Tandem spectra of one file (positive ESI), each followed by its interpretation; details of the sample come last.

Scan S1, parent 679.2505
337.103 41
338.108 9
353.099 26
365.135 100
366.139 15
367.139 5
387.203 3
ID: Ranked ion formulas (unconfirmed): C29H43O18+ (100% of fragment height). It comes off at 312 s.

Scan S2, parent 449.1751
83.051 8 C5H7O+
105.035 21 C7H5O+
106.039 6
125.093 6 C6H14NaO+
149.021 21 C6H6NaO3+
149.059 100
150.060 11
189.112 7 C9H17O4+
197.011 9 C8H5O6+
215.021 7 C8H7O7+
227.126 6
229.070 24
241.145 16 C13H21O4+
259.150 6
327.133 14
337.021 45
393.086 48
394.089 7
411.237 6
447.224 9
447.273 12
449.178 91 C21H30NaO9+ (precursor)
ID: Ion formula probably C21H30NaO9+. This scan alone may not settle the call. It comes off at 311 s.

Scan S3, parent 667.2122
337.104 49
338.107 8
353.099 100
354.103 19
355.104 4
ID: Ranked ion formulas (unconfirmed): C27H39O19+ (92% of fragment height). It comes off at 309 s.

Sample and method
Source: Homo sapiens
Mass spectrometer: maXis
Preparation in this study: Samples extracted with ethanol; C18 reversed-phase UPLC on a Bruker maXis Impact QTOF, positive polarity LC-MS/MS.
Clinical group: healthy late preterm infant
Method: C18 RP-UPLC maXis Impact positive mode
Material: skin swab
Accession: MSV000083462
